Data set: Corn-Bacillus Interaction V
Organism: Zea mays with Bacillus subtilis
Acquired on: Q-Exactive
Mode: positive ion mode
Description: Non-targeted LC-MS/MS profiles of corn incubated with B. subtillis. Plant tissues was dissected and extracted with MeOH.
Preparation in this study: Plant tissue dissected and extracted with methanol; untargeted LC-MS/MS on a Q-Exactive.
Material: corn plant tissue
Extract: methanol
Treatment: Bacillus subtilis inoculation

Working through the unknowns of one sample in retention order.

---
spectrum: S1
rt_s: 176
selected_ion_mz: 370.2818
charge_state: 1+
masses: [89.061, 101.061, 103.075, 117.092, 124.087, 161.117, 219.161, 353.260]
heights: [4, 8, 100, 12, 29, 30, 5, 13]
label: ["C4H9O2+", "C5H9O2+", "C5H11O2+", null, null, "C8H17O3+", null, null]
Result: Likely formula C17H36O7 ([M+NH4]+, ion C17H40NO7+). This scan alone may not settle the call. Estimated probability 0.84.

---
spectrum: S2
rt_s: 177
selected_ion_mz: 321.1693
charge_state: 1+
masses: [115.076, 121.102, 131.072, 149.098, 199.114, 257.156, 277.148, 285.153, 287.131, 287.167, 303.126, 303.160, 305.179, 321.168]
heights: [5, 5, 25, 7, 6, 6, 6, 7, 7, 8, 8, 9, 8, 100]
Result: Best ion formula, uncertain: C18H25O5+. This scan alone may not settle the call.

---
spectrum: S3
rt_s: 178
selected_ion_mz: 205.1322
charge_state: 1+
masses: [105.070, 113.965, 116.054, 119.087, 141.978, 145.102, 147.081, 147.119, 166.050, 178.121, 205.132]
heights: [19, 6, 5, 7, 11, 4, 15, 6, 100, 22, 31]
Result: Best ion formula, uncertain: C10H18N2NaO+. This scan alone may not settle the call. Some main peaks are unassigned, so the spectrum may be mixed.

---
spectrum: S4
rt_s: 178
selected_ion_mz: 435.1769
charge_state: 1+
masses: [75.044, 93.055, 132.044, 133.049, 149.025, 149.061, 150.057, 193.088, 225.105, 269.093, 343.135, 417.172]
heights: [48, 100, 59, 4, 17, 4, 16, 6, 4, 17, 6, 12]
label: ["C3H7O2+", "C3H9O3+", "C8H6NO+", null, null, null, null, null, null, "C15H13N2O3+", null, null]
Result: Likely formula C21H26N2O8 ([M+H]+, ion C21H27N2O8+). Likely class: Benzene and substituted derivatives. Estimated probability 0.84.
Possible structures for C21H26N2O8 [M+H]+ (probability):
- 0.20 O=C(Nc1ccc(Cc2ccc(NC(=O)OCC(O)CO)cc2)cc1)OCC(O)CO (in silico)
- 0.03 O=C(Nc1ccc(Cc2ccc(NC(=O)OC(CO)CO)cc2)cc1)OC(CO)CO
- 0.77 other

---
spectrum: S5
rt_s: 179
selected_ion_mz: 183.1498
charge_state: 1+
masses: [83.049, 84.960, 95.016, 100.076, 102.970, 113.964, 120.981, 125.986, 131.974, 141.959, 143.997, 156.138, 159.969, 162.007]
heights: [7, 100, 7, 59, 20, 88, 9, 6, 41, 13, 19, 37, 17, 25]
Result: Ion formula C10H19N2O+; adduct and structure open. This scan alone may not settle the call. Some main peaks are unassigned, so the spectrum may be mixed.

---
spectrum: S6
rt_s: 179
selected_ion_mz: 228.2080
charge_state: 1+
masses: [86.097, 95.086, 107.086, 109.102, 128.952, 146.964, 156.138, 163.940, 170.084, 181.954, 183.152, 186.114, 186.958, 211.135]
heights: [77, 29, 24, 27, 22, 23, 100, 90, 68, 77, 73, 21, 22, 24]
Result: Best ion formula, uncertain: C12H26N3O+. This scan alone may not settle the call.

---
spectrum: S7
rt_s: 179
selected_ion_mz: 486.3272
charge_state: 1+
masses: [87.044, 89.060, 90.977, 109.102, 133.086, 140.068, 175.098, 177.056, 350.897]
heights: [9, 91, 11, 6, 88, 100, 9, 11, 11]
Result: Low-mass fragments fit 133.086 C6H13O3+, 89.060 C4H9O2+, 87.044 C4H7O2+. Possible markers: 133.086 (polyethylene glycol unit), 89.060 (polyethylene glycol unit). No formula scored well. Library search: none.

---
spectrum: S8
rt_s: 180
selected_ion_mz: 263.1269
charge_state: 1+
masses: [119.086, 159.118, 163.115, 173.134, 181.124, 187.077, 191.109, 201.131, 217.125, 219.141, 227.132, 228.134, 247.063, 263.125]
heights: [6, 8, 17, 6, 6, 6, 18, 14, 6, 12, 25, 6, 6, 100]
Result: Low-mass fragments fit 119.086 C9H11+. No formula scored well. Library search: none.

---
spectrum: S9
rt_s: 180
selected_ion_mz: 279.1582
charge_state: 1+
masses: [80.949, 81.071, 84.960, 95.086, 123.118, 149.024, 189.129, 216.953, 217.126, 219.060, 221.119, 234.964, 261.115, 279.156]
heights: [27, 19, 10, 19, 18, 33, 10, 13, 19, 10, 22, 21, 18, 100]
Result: Low-mass fragments fit 81.071 C6H9+. No formula scored well. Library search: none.

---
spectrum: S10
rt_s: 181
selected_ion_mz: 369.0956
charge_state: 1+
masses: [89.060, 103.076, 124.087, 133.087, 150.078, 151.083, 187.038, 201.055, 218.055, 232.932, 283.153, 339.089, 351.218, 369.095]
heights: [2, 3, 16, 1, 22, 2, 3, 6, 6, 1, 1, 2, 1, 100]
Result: Ion formula C18H18NaO7+; adduct and structure open. Another ion of the same compound would help confirm this.

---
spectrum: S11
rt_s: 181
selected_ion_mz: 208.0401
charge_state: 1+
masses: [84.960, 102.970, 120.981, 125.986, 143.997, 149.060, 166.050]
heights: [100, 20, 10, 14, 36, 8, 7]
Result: Reads as calcium adduct ion (CaC7H10N3O2+). Estimated probability 0.80.

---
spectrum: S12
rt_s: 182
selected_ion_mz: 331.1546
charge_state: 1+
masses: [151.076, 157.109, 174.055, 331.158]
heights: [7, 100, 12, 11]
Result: Ion formula C19H23O5+; adduct and structure open. This scan alone may not settle the call. Some main peaks are unassigned, so the spectrum may be mixed.

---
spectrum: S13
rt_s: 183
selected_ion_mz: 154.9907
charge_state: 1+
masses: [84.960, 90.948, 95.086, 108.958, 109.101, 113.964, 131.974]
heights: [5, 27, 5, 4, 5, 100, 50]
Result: Reads as iron adduct ion (FeC4H7N2O+). Estimated probability 0.92.

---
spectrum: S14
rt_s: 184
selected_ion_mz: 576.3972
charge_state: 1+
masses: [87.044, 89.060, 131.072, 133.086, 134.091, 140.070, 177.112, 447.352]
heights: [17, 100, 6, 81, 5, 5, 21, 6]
label: ["C4H7O2+", "C4H9O2+", null, "C6H13O3+", null, null, "C8H17O4+", null]
Result: Best ion formula, uncertain: C26H58NO12+. Estimated probability 0.51.

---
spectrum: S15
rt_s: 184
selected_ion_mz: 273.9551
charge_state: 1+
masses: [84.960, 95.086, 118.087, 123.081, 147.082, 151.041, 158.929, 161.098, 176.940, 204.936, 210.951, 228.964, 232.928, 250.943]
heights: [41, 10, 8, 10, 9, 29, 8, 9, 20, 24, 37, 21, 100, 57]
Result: Reads as calcium adduct ion (CaC3H8NO9S+). Estimated probability 0.52.

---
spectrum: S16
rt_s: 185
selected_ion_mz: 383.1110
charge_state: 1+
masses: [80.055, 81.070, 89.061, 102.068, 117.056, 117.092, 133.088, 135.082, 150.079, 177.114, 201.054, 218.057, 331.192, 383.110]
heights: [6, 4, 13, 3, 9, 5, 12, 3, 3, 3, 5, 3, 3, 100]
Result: Best ion formula, uncertain: C19H20NaO7+. This scan alone may not settle the call.

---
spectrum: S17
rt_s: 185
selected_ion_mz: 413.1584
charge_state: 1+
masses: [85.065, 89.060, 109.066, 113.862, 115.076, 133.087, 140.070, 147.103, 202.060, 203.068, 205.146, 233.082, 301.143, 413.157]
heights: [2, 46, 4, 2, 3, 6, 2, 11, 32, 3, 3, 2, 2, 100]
label: ["C5H9O+", "C4H9O2+", "C7H9O+", null, "C6H11O2+", null, null, null, "C10H11NaO3+•", "C10H12NaO3+", null, "C13H13O4+", "C18H21O4+", "C21H26NaO7+ precursor"]
Result: Best ion formula, uncertain: C21H26NaO7+. This scan alone may not settle the call. Estimated probability 0.69.
Possible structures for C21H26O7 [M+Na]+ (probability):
- 0.17 CC=Cc1cc(O)c(OC(C)C(O)c2cc(OC)c(O)c(OC)c2)c(OC)c1
- 0.83 other

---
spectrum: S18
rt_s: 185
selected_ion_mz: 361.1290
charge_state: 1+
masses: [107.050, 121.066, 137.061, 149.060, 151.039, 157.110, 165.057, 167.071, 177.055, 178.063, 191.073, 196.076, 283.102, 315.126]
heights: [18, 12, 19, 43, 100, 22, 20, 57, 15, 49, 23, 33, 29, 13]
label: ["C7H7O+", "C8H9O+", null, "C9H9O2+", "C8H7O3+", null, null, "C9H11O3+", "C10H9O3+", "C10H10O3+•", null, null, null, null]
Result: Likely formula C19H20O7 ([M+H]+, ion C19H21O7+). Estimated probability 0.80.
Possible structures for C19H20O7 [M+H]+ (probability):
- 0.07 COc1cc(C(=O)C(CO)Oc2ccc(C(C)=O)cc2OC)ccc1O (in silico)
- 0.04 COc1cc(C(=O)C(CO)Oc2ccccc2OC)ccc1OC(C)=O
- 0.89 other

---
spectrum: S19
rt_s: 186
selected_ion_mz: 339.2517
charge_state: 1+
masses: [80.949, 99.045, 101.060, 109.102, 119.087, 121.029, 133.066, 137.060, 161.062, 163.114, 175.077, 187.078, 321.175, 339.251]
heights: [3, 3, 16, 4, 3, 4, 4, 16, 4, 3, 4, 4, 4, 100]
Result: Low-mass fragments fit 109.102 C8H13+, 101.060 C5H9O2+, 99.045 C5H7O2+. Formula candidates: C20H35O4+ (score 0.10, explains 28%). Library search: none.

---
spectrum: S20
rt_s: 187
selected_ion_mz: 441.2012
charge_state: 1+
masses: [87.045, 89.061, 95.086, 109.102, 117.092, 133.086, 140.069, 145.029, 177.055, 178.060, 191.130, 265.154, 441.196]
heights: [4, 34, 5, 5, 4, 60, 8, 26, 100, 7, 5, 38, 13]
label: ["C4H7O2+", null, "C7H11+", "C8H13+", "C6H13O2+", null, null, "C9H5O2+", "C10H9O3+ feruloyl acylium", null, null, "C14H21N2O3+ (*NCCCCNC(=O)C=Cc1ccc(O)c(OC)c1)", null]
Result: Likely Diferuloyl putrescine, COc1cc(C=CC(=O)NCCCCNC(=O)C=Cc2ccc(O)c(OC)c2)ccc1O (C24H28N2O6, [M+H]+). Likely class: Cinnamic acids and derivatives. Estimated probability 0.72.
Possible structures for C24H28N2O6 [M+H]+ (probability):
- 0.72 Diferuloyl putrescine, COc1cc(C=CC(=O)NCCCCNC(=O)C=Cc2ccc(O)c(OC)c2)ccc1O
- 0.28 other

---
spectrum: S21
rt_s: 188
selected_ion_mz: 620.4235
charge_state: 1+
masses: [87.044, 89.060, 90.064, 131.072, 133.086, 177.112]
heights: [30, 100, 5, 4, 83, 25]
label: ["C4H7O2+", "C4H9O2+", null, null, "C6H13O3+", "C8H17O4+"]
Result: Best ion formula, uncertain: C28H62NO13+. Estimated probability 0.51.

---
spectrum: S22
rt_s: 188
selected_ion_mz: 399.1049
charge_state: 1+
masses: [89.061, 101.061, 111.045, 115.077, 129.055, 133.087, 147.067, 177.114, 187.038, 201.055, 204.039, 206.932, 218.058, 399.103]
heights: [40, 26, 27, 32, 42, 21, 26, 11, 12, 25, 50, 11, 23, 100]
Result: Low-mass fragments fit 129.055 C6H9O3+. No formula scored well. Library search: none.

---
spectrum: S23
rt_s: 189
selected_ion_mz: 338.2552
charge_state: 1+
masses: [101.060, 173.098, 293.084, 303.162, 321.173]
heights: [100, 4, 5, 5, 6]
label: ["C5H9O2+", null, null, null, null]
Result: Likely formula C16H32O6 ([M+NH4]+, ion C16H36NO6+). This scan alone may not settle the call. Estimated probability 0.87.

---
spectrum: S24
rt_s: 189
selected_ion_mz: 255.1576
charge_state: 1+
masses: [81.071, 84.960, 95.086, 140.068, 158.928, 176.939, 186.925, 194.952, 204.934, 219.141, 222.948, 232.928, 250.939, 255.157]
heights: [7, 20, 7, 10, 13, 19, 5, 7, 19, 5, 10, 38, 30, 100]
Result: Best ion formula, uncertain: C12H24NaO4+. Another ion of the same compound would help confirm this. Some main peaks are unassigned, so the spectrum may be mixed.

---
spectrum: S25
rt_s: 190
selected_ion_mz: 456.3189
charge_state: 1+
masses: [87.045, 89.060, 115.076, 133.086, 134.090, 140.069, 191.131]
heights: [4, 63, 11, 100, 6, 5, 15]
label: ["C4H7O2+", "C4H9O2+", null, "C6H13O3+", null, null, "C12H17NO+•"]
Result: Best ion formula, uncertain: C21H46NO9+. Estimated probability 0.65.

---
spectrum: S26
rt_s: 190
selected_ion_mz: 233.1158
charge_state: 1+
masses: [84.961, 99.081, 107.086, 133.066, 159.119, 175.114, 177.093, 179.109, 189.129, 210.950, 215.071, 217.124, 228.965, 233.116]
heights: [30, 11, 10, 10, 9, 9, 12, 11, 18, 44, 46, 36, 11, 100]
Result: Best ion formula, uncertain: C12H18NaO3+. This scan alone may not settle the call.

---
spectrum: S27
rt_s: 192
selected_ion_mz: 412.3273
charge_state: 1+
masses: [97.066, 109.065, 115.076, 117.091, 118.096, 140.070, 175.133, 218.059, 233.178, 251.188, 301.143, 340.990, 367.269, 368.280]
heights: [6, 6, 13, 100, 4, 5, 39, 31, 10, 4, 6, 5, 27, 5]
label: ["C6H9O+", "C7H9O+", null, "C6H13O2+", null, null, "C9H19O3+", null, null, null, null, null, "C18H39O7+ (C2H7N lost)", null]
Result: Best ion formula, uncertain: C20H46NO7+. Estimated probability 0.59.
Possible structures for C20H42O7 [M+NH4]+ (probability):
- 0.32 CCOCC(C)OCC(C)OCC(C)OCC(C)OCC(C)OCC(C)O
- 0.15 CCOC(C)COC(C)COC(C)COC(C)COC(C)COC(C)CO
- 0.53 other

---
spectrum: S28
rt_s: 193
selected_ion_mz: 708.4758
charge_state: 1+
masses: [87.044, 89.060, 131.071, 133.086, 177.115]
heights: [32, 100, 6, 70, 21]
label: ["C4H7O2+", "C4H9O2+", null, "C6H13O3+", "C11H15NO+•"]
Result: Best ion formula, uncertain: C32H70NO15+. Likely class: Organooxygen compounds. Estimated probability 0.88.

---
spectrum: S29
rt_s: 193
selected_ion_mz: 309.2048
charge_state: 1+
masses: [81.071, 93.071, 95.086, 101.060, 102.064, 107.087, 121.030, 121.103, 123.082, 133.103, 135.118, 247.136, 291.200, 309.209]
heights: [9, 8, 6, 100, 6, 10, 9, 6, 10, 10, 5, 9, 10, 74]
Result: Low-mass fragments fit 101.060 C5H9O2+, 93.071 C7H9+. No formula scored well. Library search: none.
